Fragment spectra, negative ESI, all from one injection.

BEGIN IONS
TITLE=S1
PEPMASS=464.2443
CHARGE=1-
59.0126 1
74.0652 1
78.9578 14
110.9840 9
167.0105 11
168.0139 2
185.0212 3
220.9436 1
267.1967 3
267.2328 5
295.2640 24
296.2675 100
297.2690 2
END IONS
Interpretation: Ranked ion formulas (unconfirmed): C20H40N3O5P2- 0.52. The first would be C20H41N3O5P2 as [M-H]-. Assuming C20H40N3O5P2-: fragment formulas: 296.2675 C17H34N3O-, 295.2640 C19H35O2-, 267.2328 C17H31O2-. The spectrum may be mixed. Retention 7.3 min. Energy setting: 40.

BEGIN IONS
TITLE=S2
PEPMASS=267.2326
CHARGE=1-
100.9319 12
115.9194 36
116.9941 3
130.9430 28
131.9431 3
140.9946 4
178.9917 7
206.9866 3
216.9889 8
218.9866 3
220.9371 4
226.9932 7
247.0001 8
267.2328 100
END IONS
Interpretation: The ion is C17H31O2-. Possibly formed in the source. The spectrum may be mixed. Retention 7.3 min. Energy setting: 40.

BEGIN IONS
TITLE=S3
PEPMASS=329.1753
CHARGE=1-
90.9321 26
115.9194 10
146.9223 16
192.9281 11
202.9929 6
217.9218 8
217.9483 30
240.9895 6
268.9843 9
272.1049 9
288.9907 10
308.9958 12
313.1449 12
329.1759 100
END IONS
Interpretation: Ion C20H25O4-, likely [M-H]- of C20H26O4; structure open. The spectrum may be mixed. Retention 7.3 min. Energy setting: 40.

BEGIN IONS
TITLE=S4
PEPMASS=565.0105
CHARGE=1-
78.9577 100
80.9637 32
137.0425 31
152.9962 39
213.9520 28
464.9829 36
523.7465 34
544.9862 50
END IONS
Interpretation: Likely inorganic or metal-containing ion. Retention 7.3 min. Energy setting: 40.

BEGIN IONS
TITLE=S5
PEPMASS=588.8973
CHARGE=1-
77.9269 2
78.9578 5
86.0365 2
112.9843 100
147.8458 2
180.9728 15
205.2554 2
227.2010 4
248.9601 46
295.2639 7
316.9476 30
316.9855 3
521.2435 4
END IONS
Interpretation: Likely inorganic or metal-containing ion. Retention 7.4 min. Energy setting: 40.

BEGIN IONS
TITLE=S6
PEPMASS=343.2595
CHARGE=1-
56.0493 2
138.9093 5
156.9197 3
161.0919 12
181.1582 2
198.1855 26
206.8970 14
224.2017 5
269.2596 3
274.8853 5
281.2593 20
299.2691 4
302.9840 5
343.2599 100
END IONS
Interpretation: Ion C18H35N2O4-, likely [M-H]- of C18H36N2O4; structure open. A better scan would help confirm this. Retention 7.4 min. Energy setting: 40.
Candidates for C18H36N2O4 [M-H]-, with the chance of each: CCCCCCCCCCCC(=O)NCCN(CCO)CC(=O)O: 0.41 | something else: 0.59
Annotated peaks: 56.0493: C3H6N- | 161.0919: C6H13N2O3- | 181.1582: C12H21O- | 198.1855: C12H24NO- | 224.2017: C14H26NO- | 269.2596: C16H33N2O- | 281.2593: C17H33N2O- | 299.2691: C17H35N2O2- | 343.2599: C18H35N2O4- (precursor)

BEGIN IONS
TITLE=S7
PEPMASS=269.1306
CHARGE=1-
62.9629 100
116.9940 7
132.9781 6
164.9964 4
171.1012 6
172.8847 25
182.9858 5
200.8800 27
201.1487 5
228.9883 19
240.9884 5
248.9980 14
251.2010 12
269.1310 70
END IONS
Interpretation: Ion formula probably C14H22O3P-. The spectrum may be mixed. Retention 7.4 min. Energy setting: 40.

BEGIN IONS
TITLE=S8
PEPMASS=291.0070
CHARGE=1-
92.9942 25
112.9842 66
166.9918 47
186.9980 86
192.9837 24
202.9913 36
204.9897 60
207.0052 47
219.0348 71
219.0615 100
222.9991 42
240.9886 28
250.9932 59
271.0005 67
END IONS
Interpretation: Mass differences fit HF to 271.0005. Retention 7.4 min. Energy setting: 40.

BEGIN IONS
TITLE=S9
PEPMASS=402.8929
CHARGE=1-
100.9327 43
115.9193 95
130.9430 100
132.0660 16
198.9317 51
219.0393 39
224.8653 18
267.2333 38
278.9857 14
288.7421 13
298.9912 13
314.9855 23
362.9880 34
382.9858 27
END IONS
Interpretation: Likely inorganic or metal-containing ion. The spectrum may be mixed. Retention 7.4 min. Energy setting: 40.

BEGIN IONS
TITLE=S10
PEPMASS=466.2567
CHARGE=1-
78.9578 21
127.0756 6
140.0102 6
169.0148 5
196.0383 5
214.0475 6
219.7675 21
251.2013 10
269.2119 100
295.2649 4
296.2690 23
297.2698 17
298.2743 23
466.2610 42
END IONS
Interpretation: Probably PE 16:0, C21H42NO8P, as [M-H]-. The spectrum may be mixed. Retention 7.4 min. Energy setting: 40.
Annotated peaks: 78.9578: O3P- | 127.0756: C7H11O2- | 140.0102: C2H7NO4P- | 214.0475: C5H13NO6P- | 251.2013: C16H27O2- | 269.2119: C16H29O3- | 298.2743: C18H36NO2-

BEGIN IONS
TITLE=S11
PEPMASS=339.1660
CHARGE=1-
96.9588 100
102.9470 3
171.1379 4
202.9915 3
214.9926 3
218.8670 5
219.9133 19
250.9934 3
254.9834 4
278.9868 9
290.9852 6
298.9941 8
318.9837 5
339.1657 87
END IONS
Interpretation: Ion C15H31O4S2-, likely [M-H]- of C15H32O4S2; structure open. The spectrum may be mixed. Retention 7.4 min. Energy setting: 40.
Candidates for C15H32O4S2 [M-H]-, with the chance of each: CCCCCCCCCCCCSCCCOS(=O)(=O)O (in silico): 0.19 | something else: 0.81
Annotated peaks: 96.9588: HO4S- | 171.1379: C10H19O2- | 339.1657: C15H31O4S2- (precursor)

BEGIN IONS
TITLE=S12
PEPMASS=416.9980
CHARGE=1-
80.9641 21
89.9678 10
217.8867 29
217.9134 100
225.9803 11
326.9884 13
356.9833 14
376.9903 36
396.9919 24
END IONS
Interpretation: Likely inorganic or metal-containing ion. The spectrum may be mixed. Retention 7.4 min. Energy setting: 40.

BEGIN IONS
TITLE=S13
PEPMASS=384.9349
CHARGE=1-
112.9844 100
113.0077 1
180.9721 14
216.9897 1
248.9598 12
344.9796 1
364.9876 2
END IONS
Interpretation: Reads as salt cluster ion (C6O6F9Na2-). Retention 7.4 min. Energy setting: 40.

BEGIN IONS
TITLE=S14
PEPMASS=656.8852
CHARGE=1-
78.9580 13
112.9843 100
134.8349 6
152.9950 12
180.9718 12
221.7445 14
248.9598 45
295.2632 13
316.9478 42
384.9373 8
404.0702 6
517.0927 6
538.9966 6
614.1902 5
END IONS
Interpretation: Likely inorganic or metal-containing ion. Retention 7.4 min. Energy setting: 40.

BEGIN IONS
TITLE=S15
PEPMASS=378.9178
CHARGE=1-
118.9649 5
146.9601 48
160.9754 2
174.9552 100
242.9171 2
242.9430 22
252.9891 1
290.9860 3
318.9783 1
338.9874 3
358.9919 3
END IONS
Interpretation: Likely inorganic or metal-containing ion. Retention 7.4 min. Energy setting: 40.

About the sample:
Sample origin: Edwardsiella tarda
Mass spectrometer: Agilent 6470A
Strain: ATCC 15947
Time: 5 h
Medium: M9 minimal medium
Treatment: control (no arginine)
Material: Bacterial cells
This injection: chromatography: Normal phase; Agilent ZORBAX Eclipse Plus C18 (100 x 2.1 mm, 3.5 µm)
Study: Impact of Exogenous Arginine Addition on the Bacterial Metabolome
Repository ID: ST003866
